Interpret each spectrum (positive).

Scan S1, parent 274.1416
84.960 : 50
89.060 : 842 C4H9O2+ (*CCOCCO)
107.026 : 894 C4H8ClO+ (*CCOCCCl)
107.085 : 36
109.101 : 50 C8H13+
133.086 : 499 C6H13O3+ (*CCOCCOCCO)
135.081 : 47 C9H11O+
142.159 : 59
151.052 : 466
153.091 : 45
169.063 : 79 C6H14ClO3+ (*OCCOCCOCCCl)
193.122 : 101
195.078 : 230 C8H16ClO3+ (*CCOCCOCCOCCCl)
211.133 : 74
213.090 : 69 C8H18ClO4+ (*OCCOCCOCCOCCCl)
221.118 : 55
232.929 : 106
239.128 : 59
250.940 : 51
256.192 : 51
257.115 : 1000 C10H22ClO5+ (NH3 lost)
274.139 : 82 C10H25ClNO5+ (precursor)
What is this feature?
[M+NH4]+ of C10H21ClO5, probably 2-[2-[2-[2-(2-chloroethoxy)ethoxy]ethoxy]ethoxy]ethanol, OCCOCCOCCOCCOCCCl. It comes off at 248 s.
Possible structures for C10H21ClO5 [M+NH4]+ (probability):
2-[2-[2-[2-(2-chloroethoxy)ethoxy]ethoxy]ethoxy]ethanol, OCCOCCOCCOCCOCCCl, p=0.71
none of these, p=0.29

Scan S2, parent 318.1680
89.060 : 1000 C4H9O2+
90.037 : 75
99.044 : 132 C5H7O2+
107.026 : 929 C4H8ClO+
109.065 : 61 C7H9O+
113.060 : 65 C6H9O2+
123.081 : 127 C8H11O+
127.076 : 64 C7H11O2+
133.086 : 606 C6H13O3+
137.096 : 62 C9H13O+
139.112 : 63 C9H15O+
151.052 : 490 C6H12ClO2+
177.112 : 96
178.168 : 56
183.102 : 83
195.078 : 353
207.101 : 83
237.148 : 242
255.160 : 212
265.145 : 89
301.142 : 778 C12H26ClO6+ (NH3 lost)
318.164 : 104 C12H29ClNO6+ (precursor)
Best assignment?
[M+NH4]+ of C12H25ClO6; best candidate, uncertain: OCCOCCOCCOCCOCCOCCCl. It comes off at 272 s.
Possible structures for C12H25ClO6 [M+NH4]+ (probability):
OCCOCCOCCOCCOCCOCCCl, p=0.52
none of these, p=0.48

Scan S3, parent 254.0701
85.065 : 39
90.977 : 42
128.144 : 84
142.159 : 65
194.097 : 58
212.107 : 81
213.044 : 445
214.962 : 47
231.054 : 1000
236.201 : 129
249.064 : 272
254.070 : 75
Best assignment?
Likely metal adduct ion. It comes off at 265 s.

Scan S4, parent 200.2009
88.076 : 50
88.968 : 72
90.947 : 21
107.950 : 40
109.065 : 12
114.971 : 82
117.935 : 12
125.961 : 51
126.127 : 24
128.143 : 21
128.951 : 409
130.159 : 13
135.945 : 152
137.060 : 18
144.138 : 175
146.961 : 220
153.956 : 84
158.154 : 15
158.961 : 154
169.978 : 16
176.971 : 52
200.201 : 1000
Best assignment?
Ion formula probably C12H26NO+. It comes off at 261 s.

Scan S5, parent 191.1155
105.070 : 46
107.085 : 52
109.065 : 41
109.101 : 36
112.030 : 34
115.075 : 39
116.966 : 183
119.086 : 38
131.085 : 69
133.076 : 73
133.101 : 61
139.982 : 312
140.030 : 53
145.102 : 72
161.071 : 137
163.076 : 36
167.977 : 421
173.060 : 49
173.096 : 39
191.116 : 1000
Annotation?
Ion formula C9H16N2NaO+; adduct and structure open. Another ion of the same compound would help confirm this. It comes off at 269 s.

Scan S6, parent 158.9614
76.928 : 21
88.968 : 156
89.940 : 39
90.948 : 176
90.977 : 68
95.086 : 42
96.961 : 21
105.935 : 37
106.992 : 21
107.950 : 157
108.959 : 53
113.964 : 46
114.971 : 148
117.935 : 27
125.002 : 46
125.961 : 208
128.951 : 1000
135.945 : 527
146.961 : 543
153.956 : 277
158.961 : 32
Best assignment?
Likely inorganic or metal-containing ion. It comes off at 232 s.

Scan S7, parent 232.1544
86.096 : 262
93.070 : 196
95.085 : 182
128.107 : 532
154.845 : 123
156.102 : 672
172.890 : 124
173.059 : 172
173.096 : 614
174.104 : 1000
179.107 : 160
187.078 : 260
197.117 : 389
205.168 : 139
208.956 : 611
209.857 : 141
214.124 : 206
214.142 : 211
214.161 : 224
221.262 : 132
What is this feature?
Ion formula C11H22NO4+; adduct and structure open. A better scan would help confirm this. It comes off at 241 s.

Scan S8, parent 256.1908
84.960 : 98
89.060 : 104
99.044 : 83 C5H7O2+
121.101 : 82 C9H13+
125.060 : 88 C7H9O2+
133.086 : 101
133.101 : 193 C10H13+
157.101 : 115 C12H13+ (C2H13NO3 lost)
158.928 : 113
169.086 : 260 C9H13O3+ (C5H13N lost)
175.111 : 309 C12H15O+ (C2H11NO2 lost)
176.938 : 170
193.122 : 641 C12H17O2+ (C2H9NO lost)
194.190 : 123 C13H24N+ (CH2O3 lost)
203.107 : 196
204.933 : 112
221.118 : 191
232.928 : 367
238.145 : 120
239.129 : 213
250.939 : 195
256.191 : 1000 C14H26NO3+ (precursor)
Which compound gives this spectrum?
Ion formula probably C14H26NO3+. It comes off at 244 s.

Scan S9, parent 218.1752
88.022 : 32
95.086 : 26
98.096 : 498 C6H12N+
99.044 : 41 C5H7O2+
110.105 : 28
116.107 : 1000 C6H14NO+
118.065 : 110
123.081 : 26
128.951 : 37
143.107 : 739 C8H15O2+ (C3H9NO lost)
144.081 : 97
146.962 : 29
155.107 : 32
160.112 : 37
165.092 : 24
175.097 : 24
176.971 : 128
183.102 : 96
189.114 : 21
194.984 : 23
200.143 : 228
218.176 : 442 C11H24NO3+ (precursor)
Which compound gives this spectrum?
Ion C11H24NO3+, likely [M+H]+ of C11H23NO3; structure open. It comes off at 231 s.

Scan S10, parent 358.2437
87.044 : 23
89.060 : 748 C4H9O2+
103.075 : 1000 C5H11O2+ (*CCOCCOC)
133.086 : 548 C6H13O3+
147.101 : 416 C7H15O3+ (*CCOCCOCCOC)
177.112 : 138 C8H17O4+
297.189 : 21
341.217 : 364 C15H33O8+ (NH3 lost)
Identity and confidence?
[M+NH4]+ of C15H32O8, probably COCCOCCOCCOCCOCCOCCOCCO. It comes off at 239 s.
Possible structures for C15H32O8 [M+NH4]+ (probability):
COCCOCCOCCOCCOCCOCCOCCO, p=0.76
none of these, p=0.24

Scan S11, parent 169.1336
79.054 : 196 C6H7+ (C3H10N2O lost)
81.070 : 226 C6H9+ (C3H8N2O lost)
82.065 : 63 C5H8N+ (C4H9NO lost)
86.956 : 208
86.964 : 117
93.070 : 58 C7H9+ (C2H8N2O lost)
95.086 : 133 C7H11+ (C2H6N2O lost)
105.070 : 51 C8H9+ (CH8N2O lost)
107.086 : 265 C8H11+ (CH6N2O lost)
109.065 : 221 C7H9O+ (C2H8N2 lost)
109.101 : 46 C8H13+ (CH4N2O lost)
111.044 : 49
123.080 : 120 C8H11O+ (CH6N2 lost)
123.117 : 400
124.112 : 1000 C8H14N+ (CH3NO lost)
127.075 : 44
128.019 : 42
128.107 : 99 C7H14NO+ (C2H3N lost)
133.101 : 63
151.075 : 47
151.112 : 330
152.107 : 116 C9H14NO+ (NH3 lost)
What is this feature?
Ion C9H17N2O+, likely [M+H]+ of C9H16N2O; structure open. It comes off at 269 s.

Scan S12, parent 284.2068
88.021 : 67
89.060 : 1000 C4H9O2+
98.060 : 35
117.091 : 958 C6H13O2+
133.086 : 554 C6H13O3+
161.117 : 185
177.112 : 93
267.153 : 54
267.180 : 693 C12H27O6+ (NH3 lost)
Best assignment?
[M+NH4]+ of C12H26O6; best candidate, uncertain: 3,6,9,12,15-Pentaoxaheptadecan-1-ol, CCOCCOCCOCCOCCOCCO. It comes off at 238 s.
Possible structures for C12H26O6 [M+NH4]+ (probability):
3,6,9,12,15-Pentaoxaheptadecan-1-ol, CCOCCOCCOCCOCCOCCO, p=0.59
none of these, p=0.41

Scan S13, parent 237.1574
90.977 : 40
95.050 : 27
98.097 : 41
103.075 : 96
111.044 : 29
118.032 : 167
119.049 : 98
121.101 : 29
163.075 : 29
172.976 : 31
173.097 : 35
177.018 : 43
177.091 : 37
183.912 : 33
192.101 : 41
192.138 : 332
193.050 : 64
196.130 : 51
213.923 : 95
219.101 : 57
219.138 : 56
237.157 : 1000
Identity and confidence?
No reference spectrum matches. Formula: undetermined. By mass alone: 103.075 C5H11O2+, 98.097 C6H12N+. It comes off at 249 s.

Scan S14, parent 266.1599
83.086 : 399 C6H11+
93.010 : 125
93.070 : 24
95.007 : 114
101.060 : 23
111.080 : 231 C7H11O+
121.065 : 21
122.010 : 29
129.091 : 70 C7H13O2+
131.107 : 27
137.036 : 151
139.033 : 138
139.075 : 48 C8H11O2+
157.086 : 296 C8H13O3+
175.096 : 627 C8H15O4+ (C3H9NO2 lost)
195.059 : 27
213.112 : 1000 C11H17O4+ (2 H2O + NH3 lost)
231.123 : 818 C11H19O5+ (H2O + NH3 lost)
248.201 : 21
249.047 : 217
Which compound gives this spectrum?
A weak lead: MG 8:1;O2, C11H20O6, [M+NH4]+. It comes off at 254 s.

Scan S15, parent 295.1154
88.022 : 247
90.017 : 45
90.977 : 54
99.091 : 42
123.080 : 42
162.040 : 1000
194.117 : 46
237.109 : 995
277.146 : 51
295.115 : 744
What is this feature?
Ion formula probably C13H20NaO6+. Another ion of the same compound would help confirm this. It comes off at 240 s.

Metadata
Source given for the study: environmental samples
MS platform: Q Exactive
Preparation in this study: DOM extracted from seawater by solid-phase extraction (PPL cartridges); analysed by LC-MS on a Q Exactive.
This injection: material: coral reef seawater dissolved organic matter; extract: solid-phase extraction (PPL); setting: coral reef; method: Q Exactive LC-MS
Data set: DOM - Curacao Coral Reef
Accession: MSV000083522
